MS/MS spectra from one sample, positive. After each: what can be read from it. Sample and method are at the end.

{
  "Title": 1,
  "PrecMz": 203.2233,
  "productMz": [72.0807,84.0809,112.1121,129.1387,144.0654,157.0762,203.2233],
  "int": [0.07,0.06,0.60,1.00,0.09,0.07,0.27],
  "assignment": ["C4H10N+","C5H10N+","","C7H17N2+ loss of C3H10N2","","","precursor"]
}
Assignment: Ion C10H27N4+, likely [M+H]+ of C10H26N4; structure open. The spectrum may be mixed. tR 7.3 min. Collision energy 30.
Chance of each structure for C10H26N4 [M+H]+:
Spermine, NCCCNCCCCNCCCN: 30%
something else: 70%

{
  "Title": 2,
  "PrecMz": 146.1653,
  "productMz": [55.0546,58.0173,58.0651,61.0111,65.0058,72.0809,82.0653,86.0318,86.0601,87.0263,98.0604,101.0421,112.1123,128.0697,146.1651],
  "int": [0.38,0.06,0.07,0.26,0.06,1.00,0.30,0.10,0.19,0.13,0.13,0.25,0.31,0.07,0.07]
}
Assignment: Likely spermidine, NCCCCNCCCN or a close isomer (C7H19N3, [M+H]+). The spectrum may be mixed. tR 7.3 min. Collision energy 30.

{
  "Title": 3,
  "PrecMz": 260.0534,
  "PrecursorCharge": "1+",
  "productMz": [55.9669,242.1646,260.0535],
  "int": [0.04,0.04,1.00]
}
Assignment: Tentative composition C6H15NO8P+. This scan alone may not settle the call. tR 7.4 min. Collision energy 30.

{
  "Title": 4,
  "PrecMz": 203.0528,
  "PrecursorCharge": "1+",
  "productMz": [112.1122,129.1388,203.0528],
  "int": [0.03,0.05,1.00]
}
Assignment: Tentative composition C6H12NaO6+. This scan alone may not settle the call. tR 7.4 min. Collision energy 30.

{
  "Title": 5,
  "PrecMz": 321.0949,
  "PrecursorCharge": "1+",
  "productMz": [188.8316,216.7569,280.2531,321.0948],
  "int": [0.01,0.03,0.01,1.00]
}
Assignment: Tentative composition C11H22KO8+. Another ion of the same compound would help confirm this. tR 7.4 min. Collision energy 30.

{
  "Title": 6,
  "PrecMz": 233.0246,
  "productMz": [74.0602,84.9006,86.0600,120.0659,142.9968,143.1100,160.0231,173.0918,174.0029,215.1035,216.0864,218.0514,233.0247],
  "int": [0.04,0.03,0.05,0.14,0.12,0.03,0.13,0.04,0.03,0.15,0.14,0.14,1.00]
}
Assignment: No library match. No formula scored well. By mass alone: 86.0600 C4H8NO+, 74.0602 C3H8NO+. tR 7.4 min. Collision energy 30.

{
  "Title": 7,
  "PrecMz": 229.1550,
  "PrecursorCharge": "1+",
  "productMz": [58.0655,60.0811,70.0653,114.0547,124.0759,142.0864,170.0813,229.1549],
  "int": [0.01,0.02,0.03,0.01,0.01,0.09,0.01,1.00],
  "assignment": ["C3H8N+","C3H10N+ protonated trimethylamine","C4H8N+ pyrrolinium (proline/pyrrolidine immonium)","C5H8NO2+","C7H10NO+","C7H12NO2+ loss of C4H9NO","C8H12NO3+ loss of C3H9N","precursor"]
}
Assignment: [M]+ of C11H21N2O3, probably Tmap, CC(C(=O)N1CCCC1C(=O)[O-])[N+](C)(C)C. Class: Carboxylic acids and derivatives. tR 7.4 min. Collision energy 30.
Chance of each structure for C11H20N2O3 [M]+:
Tmap, CC(C(=O)N1CCCC1C(=O)[O-])[N+](C)(C)C: 71%
something else: 29%

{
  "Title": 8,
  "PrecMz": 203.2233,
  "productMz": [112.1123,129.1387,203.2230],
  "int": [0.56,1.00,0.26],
  "assignment": ["","C7H17N2+ loss of C3H10N2","precursor"]
}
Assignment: [M+H]+ of C10H26N4, probably Spermine, NCCCNCCCCNCCCN. The spectrum may be mixed. tR 7.4 min. Collision energy 30.
Chance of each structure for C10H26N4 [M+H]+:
Spermine, NCCCNCCCCNCCCN: 80%
something else: 20%

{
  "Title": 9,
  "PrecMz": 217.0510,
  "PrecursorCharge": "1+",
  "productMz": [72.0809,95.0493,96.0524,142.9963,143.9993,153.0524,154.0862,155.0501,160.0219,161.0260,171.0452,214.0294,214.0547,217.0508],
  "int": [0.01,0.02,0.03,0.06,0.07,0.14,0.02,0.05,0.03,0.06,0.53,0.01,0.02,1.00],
  "assignment": ["","","","","","C6H10NaO3+ loss of CH4OS","","C6H12NaOS+ loss of CH2O3","","C6H9O3S+ loss of CH5NaO","C6H12NaO2S+ loss of CH2O2","","","precursor"]
}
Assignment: Tentative composition C7H14NaO4S+. tR 7.4 min. Collision energy 30.

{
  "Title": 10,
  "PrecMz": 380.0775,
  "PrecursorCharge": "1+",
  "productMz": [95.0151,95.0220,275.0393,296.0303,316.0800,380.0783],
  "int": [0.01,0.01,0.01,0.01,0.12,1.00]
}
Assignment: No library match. No formula scored well. tR 7.4 min. Collision energy 30.

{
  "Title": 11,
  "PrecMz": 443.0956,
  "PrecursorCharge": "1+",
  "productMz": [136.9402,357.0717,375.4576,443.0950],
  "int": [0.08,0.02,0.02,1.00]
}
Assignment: Ion formula C17H24KO11+; adduct and structure open. Another ion of the same compound would help confirm this. tR 7.4 min. Collision energy 30.

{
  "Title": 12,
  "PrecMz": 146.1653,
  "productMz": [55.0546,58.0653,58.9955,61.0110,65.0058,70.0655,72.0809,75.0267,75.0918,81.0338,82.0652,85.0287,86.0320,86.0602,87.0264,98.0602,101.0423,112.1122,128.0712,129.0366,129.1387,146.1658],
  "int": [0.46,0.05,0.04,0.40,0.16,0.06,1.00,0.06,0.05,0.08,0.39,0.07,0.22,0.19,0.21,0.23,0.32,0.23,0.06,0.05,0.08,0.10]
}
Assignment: Likely spermidine, NCCCCNCCCN or a close isomer (C7H19N3, [M+H]+). The spectrum may be mixed. tR 7.4 min. Collision energy 30.

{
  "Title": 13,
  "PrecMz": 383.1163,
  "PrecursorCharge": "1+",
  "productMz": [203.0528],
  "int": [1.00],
  "assignment": ["C6H12NaO6+"]
}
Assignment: Tentative composition C12H24NaO12+. This scan alone may not settle the call. tR 7.4 min. Collision energy 30.

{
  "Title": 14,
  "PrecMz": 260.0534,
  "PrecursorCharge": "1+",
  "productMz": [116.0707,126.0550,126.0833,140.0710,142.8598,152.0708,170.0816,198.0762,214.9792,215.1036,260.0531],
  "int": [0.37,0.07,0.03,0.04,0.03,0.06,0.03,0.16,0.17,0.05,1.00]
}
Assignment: Tentative composition C6H15NO8P+. This scan alone may not settle the call. tR 7.4 min. Collision energy 30.

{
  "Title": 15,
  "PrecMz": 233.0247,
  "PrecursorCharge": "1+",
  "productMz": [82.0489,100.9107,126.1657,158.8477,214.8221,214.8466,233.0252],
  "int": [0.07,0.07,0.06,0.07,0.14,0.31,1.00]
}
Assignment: Reads as inorganic or metal-containing ion. tR 7.4 min. Collision energy 30.

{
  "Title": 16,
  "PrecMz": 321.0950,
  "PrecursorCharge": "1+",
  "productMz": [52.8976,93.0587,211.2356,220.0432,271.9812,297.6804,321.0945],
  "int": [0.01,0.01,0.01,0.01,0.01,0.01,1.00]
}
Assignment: Tentative composition C11H22KO8+. Another ion of the same compound would help confirm this. tR 7.4 min. Collision energy 30.

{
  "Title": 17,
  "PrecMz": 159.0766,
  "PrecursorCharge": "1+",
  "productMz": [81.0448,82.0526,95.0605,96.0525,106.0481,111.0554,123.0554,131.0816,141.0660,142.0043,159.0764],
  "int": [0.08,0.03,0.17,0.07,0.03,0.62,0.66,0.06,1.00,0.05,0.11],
  "assignment": ["C4H5N2+ loss of C2H6O3","","C5H7N2+ loss of CH2O2 + H2O","","","C5H7N2O+ loss of CH4O2","C6H7N2O+ loss of 2 H2O","C5H11N2O2+ loss of CO","C6H9N2O2+ loss of H2O","","precursor"]
}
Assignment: [M+H]+ of C6H10N2O3, probably 1-(1H-imidazol-4-yl)propane-1,2,3-triol, OCC(O)C(O)c1c[nH]cn1. Class: Azoles. tR 7.4 min. Collision energy 30.
Chance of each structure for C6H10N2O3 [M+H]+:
1-(1H-imidazol-4-yl)propane-1,2,3-triol, OCC(O)C(O)c1c[nH]cn1: 75%
something else: 25%

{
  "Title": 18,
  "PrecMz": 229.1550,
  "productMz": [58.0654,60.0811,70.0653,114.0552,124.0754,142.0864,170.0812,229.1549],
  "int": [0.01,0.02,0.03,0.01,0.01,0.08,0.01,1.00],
  "assignment": ["C3H8N+","C3H10N+ protonated trimethylamine","C4H8N+ pyrrolinium (proline/pyrrolidine immonium)","C5H8NO2+","C7H10NO+","C7H12NO2+ loss of C4H9NO","C8H12NO3+ loss of C3H9N","precursor"]
}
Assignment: [M]+ of C11H21N2O3, probably Tmap, CC(C(=O)N1CCCC1C(=O)[O-])[N+](C)(C)C. Class: Carboxylic acids and derivatives. tR 7.4 min. Collision energy 30.
Chance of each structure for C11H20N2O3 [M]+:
Tmap, CC(C(=O)N1CCCC1C(=O)[O-])[N+](C)(C)C: 71%
something else: 29%

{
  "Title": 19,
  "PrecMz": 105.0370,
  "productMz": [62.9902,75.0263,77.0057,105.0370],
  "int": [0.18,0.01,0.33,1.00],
  "assignment": ["CH3OS+ loss of C3H6","","C2H5OS+ loss of C2H4","precursor"]
}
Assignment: Ion C4H9OS+, likely [M+H]+ of C4H8OS; structure open. tR 7.4 min. Collision energy 30.
Chance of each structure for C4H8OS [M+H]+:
tetrahydrothiophene 1-oxide, O=S1CCCC1: 38%
something else: 62%

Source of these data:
Organism: Arabidopsis thaliana
Instrument: Thermo Q Exactive HF hybrid Orbitrap
This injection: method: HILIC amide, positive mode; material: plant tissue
Project: Arabidopsis Nit1 knockout metabolomics
